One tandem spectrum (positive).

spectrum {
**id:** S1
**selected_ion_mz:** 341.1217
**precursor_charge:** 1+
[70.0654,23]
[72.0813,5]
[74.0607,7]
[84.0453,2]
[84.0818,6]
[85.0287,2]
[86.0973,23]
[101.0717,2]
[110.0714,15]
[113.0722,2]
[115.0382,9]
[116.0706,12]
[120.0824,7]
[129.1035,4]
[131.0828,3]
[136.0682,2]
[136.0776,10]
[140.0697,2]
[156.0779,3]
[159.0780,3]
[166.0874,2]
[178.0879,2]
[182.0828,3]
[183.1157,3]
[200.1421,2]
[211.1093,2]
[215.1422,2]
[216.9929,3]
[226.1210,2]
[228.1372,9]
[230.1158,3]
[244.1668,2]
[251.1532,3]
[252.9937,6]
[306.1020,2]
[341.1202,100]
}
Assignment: Best ion formula, uncertain: C12H22KN4O5+. Another ion of the same compound would help confirm this. Eluted at 0.7 min.
Peak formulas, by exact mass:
341.1202: C12H22KN4O5+ precursor
244.1668: C11H22N3O3+ (loss of CKNO2)
230.1158: C9H21KNO3+
226.1210: C10H21KNO2+
211.1093: C10H20KO2+
183.1157: C9H20KO+
156.0779: C6H15KNO+
116.0706: C5H10NO2+
110.0714: C5H8N3+
101.0717: C4H9N2O+
86.0973: C5H12N+
85.0287: C4H5O2+
84.0818: C5H10N+
84.0453: C4H6NO+
74.0607: C3H8NO+
72.0813: C4H10N+
70.0654: C4H8N+

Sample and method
Species: Mus musculus
Instrument: Q-Exactive
Preparation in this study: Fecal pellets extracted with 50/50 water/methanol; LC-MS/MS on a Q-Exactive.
Extract: 50/50 water/methanol
Medium: high-fat diet
Genotype: LDLR knockout
Time: collection 8
Dose: 8 weeks
Treatment: room air control
Setting: On counter
Material: feces
Cage: 4
Latitude and longitude as deposited: 32.84 N, 117.26 W
Dataset: Mouse Fecal Metabolites
